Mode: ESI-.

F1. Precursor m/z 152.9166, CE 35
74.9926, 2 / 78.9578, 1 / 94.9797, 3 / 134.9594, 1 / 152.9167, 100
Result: Reads as inorganic or metal-containing ion. Eluted at 14.7 min.

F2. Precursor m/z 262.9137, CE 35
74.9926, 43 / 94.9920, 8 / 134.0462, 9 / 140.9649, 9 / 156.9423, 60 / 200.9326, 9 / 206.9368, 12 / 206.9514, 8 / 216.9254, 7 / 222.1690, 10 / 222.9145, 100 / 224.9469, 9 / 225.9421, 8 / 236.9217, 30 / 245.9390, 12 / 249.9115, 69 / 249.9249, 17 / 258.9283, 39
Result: Reads as inorganic or metal-containing ion. The spectrum may be mixed. Eluted at 15.6 min.

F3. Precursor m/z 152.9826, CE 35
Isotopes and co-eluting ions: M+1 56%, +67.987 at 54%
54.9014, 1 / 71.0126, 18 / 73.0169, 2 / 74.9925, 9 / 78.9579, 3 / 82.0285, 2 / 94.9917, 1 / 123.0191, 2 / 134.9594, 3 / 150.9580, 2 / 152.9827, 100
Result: Not annotated. Eluted at 14.4 min.

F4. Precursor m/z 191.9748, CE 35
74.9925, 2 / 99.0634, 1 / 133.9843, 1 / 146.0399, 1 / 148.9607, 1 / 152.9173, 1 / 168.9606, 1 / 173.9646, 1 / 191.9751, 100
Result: Reads as inorganic or metal-containing ion. Eluted at 14.4 min.

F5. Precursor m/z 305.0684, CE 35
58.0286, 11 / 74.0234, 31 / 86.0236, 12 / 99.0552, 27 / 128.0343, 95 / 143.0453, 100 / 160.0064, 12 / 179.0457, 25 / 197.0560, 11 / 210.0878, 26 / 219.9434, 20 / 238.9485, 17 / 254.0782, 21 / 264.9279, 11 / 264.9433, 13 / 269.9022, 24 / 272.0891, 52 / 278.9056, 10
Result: Fragments with one fitting formula: 99.0552 C4H7N2O-, 86.0236 C3H4NO2-, 74.0234 C2H4NO2-. Eluted at 14.6 min.

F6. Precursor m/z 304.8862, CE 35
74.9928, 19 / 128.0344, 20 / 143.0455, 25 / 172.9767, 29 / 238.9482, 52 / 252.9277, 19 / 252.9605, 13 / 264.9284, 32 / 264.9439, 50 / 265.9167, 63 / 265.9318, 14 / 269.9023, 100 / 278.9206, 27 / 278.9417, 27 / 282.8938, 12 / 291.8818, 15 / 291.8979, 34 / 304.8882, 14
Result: Reads as inorganic or metal-containing ion. The spectrum may be mixed. Eluted at 14.4 min.

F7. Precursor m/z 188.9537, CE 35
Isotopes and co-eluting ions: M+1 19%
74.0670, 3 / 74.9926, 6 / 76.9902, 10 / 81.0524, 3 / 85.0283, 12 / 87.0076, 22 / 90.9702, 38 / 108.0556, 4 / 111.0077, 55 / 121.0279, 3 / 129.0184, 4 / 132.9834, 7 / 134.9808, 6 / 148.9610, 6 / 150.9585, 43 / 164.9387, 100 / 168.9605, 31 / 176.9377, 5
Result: Reads as inorganic or metal-containing ion. Eluted at 15.5 min.

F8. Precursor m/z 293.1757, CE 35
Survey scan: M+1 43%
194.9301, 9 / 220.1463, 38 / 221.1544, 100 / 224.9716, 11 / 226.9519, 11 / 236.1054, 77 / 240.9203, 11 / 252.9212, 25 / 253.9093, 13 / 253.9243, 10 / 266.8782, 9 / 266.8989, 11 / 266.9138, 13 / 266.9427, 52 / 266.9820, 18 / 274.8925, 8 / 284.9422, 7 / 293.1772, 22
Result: The ion is C17H25O4-. Eluted at 15.1 min.

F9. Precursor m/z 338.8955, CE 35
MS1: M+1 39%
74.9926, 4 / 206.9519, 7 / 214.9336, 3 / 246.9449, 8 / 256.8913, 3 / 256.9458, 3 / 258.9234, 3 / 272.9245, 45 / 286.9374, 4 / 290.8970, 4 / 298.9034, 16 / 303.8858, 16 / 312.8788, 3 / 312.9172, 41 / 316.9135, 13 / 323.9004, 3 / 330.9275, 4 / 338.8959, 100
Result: Reads as inorganic or metal-containing ion. Eluted at 15.7 min.

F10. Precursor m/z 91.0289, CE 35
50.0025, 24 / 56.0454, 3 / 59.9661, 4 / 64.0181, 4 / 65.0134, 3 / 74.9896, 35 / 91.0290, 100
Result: Fragments with one fitting formula: 64.0181 C4H2N-. The spectrum may be mixed. Eluted at 14.9 min.

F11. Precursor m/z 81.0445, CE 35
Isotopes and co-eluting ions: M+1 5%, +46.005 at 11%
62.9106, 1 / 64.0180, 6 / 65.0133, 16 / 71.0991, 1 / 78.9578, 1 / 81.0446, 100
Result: Precursor loses NH3 to 64.0180. Fragments with one fitting formula: 64.0180 C4H2N-. Eluted at 15.3 min.

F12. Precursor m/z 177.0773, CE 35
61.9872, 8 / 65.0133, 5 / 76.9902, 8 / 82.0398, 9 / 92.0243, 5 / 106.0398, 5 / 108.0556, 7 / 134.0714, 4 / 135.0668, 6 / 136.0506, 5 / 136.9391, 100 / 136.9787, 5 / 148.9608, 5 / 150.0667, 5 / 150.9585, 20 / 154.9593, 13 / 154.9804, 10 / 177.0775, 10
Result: Fragments with one fitting formula: 108.0556 C5H6N3-, 106.0398 C5H4N3-, 82.0398 C3H4N3-. Eluted at 15.1 min.

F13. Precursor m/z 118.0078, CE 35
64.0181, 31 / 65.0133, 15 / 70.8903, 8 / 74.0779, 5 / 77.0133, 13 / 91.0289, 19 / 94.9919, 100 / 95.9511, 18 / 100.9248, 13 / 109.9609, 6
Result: Unknown. Eluted at 15.0 min.

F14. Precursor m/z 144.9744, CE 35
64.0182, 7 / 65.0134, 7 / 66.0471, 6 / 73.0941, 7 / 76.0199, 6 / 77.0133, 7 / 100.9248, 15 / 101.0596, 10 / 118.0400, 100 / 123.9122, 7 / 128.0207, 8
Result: No annotation. The spectrum may be mixed. Eluted at 14.4 min.

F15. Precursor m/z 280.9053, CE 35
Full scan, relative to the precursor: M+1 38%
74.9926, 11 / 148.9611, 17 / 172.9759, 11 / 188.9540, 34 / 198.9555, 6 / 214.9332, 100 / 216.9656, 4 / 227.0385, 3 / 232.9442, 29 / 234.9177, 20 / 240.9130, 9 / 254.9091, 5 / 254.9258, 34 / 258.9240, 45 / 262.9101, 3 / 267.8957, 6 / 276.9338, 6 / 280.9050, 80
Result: Reads as inorganic or metal-containing ion. Eluted at 14.4 min.

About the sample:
Acquired on: Q Exactive
Run type: standard
Method: HILIC negative mode DDA
Material: standard mix of compounds in water
Sample: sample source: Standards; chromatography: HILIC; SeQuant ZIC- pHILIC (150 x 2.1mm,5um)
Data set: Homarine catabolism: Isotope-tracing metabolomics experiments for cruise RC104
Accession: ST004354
